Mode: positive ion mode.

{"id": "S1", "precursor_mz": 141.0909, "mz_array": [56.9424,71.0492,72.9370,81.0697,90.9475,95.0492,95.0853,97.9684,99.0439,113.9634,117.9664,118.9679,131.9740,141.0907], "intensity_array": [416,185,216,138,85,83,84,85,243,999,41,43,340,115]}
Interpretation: Likely formula C8H12O2 ([M+H]+, ion C8H13O2+). Some main peaks are unassigned, so the spectrum may be mixed.

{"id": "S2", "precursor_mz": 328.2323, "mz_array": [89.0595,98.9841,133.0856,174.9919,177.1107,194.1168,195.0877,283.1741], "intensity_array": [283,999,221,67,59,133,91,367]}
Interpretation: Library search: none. No formula scored well. Precursor loses C2H7N to 283.1741. Low-mass fragments fit 89.0595 C4H9O2+.

{"id": "S3", "precursor_mz": 171.1127, "mz_array": [70.0093,70.0309,72.0442,89.0708,89.9398,111.0795,125.0787,125.1120,126.0912,130.9663,148.9768,154.0854], "intensity_array": [123,178,269,404,66,113,48,488,999,42,156,85], "label": ["","","C3H6NO+","C3H9N2O+","","C7H11O+","","","C7H12NO+","","","C8H12NO2+"]}
Interpretation: [M+H]+ of C8H14N2O2; a weak lead is Levetiracetam, CCC(C(N)=O)N1CCCC1=O or something close to it. Confidence 0.57.
Candidates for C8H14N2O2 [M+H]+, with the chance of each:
Levetiracetam, CCC(C(N)=O)N1CCCC1=O: 0.33
2-methyl-5-propan-2-yl-2,5-dihydropyrazine-3,6-diol, CC1N=C(O)C(C(C)C)N=C1O: 0.14
other: 0.53

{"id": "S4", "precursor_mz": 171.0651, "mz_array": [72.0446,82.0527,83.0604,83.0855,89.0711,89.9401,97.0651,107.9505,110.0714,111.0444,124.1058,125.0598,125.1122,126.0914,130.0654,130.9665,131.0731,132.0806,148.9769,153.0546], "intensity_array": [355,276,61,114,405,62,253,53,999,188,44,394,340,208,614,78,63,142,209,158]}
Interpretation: Ion formula probably C8H11O4+. Some main peaks are unassigned, so the spectrum may be mixed.

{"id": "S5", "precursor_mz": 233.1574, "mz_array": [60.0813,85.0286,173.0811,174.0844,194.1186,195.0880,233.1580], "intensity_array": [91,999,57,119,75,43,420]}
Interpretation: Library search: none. Formula candidates: C12H25O2S+, score 0.08. Precursor loses C3H9N to 174.0844. Low-mass fragments fit 60.0813 C3H10N+.

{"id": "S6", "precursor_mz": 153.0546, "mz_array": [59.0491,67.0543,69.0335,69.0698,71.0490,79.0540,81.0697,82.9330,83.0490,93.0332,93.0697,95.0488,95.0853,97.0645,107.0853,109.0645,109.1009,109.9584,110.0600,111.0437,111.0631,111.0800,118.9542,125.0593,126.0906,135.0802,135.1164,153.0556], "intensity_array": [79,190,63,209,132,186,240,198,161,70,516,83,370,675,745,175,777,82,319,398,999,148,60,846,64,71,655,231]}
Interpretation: Composition C8H9O3+; not identified further. Some main peaks are unassigned, so the spectrum may be mixed.

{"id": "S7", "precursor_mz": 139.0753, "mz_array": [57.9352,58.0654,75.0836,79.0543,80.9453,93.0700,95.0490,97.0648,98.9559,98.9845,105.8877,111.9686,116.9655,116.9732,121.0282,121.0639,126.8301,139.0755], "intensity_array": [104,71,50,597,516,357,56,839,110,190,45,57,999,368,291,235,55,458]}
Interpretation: Likely formula C8H10O2 ([M+H]+, ion C8H11O2+). Some main peaks are unassigned, so the spectrum may be mixed.

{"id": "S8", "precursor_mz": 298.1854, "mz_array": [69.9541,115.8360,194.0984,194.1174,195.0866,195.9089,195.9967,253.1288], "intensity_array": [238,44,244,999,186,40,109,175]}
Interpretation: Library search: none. Formula candidates: C12H28NO7+, score 0.50. Precursor loses C2H7N to 253.1288.

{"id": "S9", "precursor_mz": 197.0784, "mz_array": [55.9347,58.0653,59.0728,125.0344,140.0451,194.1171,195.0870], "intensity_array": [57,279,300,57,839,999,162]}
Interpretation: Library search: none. No formula scored well. Low-mass fragments fit 140.0451 C5H6N3O2+, 125.0344 C5H5N2O2+, 58.0653 C3H8N+.

{"id": "S10", "precursor_mz": 169.1223, "mz_array": [65.0385,67.0542,80.9450,81.0698,83.0487,85.0282,95.0487,95.0853,98.9554,105.0695,107.0854,109.0647,111.0441,111.0802,116.9660,123.0801,123.1165,132.0490,140.9823,144.9607,151.0746,169.1218], "intensity_array": [41,121,125,289,66,270,67,160,40,45,141,173,113,206,999,150,59,43,62,325,50,72], "label": ["C5H5+","C5H7+","","C6H9+","C5H7O+","C4H5O2+","C6H7O+","C7H11+","","C8H9+","C8H11+","C7H9O+","C6H7O2+","C7H11O+","","C8H11O+","C9H15+","","","","","C10H17O2+ precursor"]}
Interpretation: Likely formula C10H16O2 ([M+H]+, ion C10H17O2+). Confidence 0.95.
Candidates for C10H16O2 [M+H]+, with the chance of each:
diosphenol, CC1=C(O)C(=O)C(C(C)C)CC1: 0.15
Ascaridole, CC(C)C12C=CC(C)(CC1)OO2: 0.10
Chrysanthemic acid, CC(C)=CC1C(C(=O)O)C1(C)C: 0.05
4-hydroxy-2-methyl-4-propan-2-ylcyclohex-2-en-1-one, CC1=CC(O)(C(C)C)CCC1=O: 0.04
other: 0.66

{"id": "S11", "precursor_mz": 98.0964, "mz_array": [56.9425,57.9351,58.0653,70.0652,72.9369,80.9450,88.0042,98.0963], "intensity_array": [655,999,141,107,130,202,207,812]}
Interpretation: Ion formula probably C6H12N+. Some main peaks are unassigned, so the spectrum may be mixed.

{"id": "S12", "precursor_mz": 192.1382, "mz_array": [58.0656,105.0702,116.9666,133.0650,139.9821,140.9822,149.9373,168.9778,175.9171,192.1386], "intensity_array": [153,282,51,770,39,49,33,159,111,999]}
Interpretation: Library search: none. Formula candidates: C12H18NO+, score 0.84. If right, neutral C12H17NO, [M+H]+. Assuming C12H18NO+: main product ions: 133.0650 C9H9O+, 105.0702 C8H9+, 58.0656 C3H8N+. Precursor loses C3H9N to 133.0650.

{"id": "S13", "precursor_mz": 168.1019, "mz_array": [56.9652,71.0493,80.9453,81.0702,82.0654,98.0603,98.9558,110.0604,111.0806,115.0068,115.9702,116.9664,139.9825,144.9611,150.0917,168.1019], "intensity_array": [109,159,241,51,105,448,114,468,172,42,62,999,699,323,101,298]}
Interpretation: Ion formula probably C9H14NO2+.

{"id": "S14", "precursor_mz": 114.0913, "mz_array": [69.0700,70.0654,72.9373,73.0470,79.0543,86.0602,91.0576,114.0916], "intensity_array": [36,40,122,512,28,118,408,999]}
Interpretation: Likely formula C6H11NO ([M+H]+, ion C6H12NO+).

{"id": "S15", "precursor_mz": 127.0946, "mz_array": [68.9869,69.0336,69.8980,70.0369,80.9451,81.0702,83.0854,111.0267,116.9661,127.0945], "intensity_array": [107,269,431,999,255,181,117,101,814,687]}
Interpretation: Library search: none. No formula scored well.

{"id": "S16", "precursor_mz": 130.0862, "mz_array": [84.0444,84.0806,85.0284], "intensity_array": [999,140,48], "label": ["C4H6NO+","C5H10N+","C4H5O2+"]}
Interpretation: Tentatively Pipecolic acid, O=C(O)C1CCCCN1 (C6H11NO2, [M+H]+). Likely class: Carboxylic acids and derivatives. Confidence 0.67.
Candidates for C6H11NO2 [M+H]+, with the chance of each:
Pipecolic acid, O=C(O)C1CCCCN1: 0.67
other: 0.33

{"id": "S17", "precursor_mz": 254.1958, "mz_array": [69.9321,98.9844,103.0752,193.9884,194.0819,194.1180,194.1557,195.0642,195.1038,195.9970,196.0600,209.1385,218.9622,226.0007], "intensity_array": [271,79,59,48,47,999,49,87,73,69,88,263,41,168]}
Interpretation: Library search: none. No formula scored well. Precursor loses C2H7N to 209.1385.

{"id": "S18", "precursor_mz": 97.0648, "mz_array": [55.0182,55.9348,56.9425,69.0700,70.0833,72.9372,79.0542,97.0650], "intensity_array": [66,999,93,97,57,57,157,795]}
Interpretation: Likely formula C6H8O ([M+H]+, ion C6H9O+).

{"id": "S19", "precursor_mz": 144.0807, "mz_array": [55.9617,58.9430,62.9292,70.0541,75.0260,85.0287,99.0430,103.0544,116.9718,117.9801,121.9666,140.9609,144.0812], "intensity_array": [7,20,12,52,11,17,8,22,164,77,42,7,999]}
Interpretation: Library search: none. No formula scored well. Low-mass fragments fit 103.0544 C8H7+.
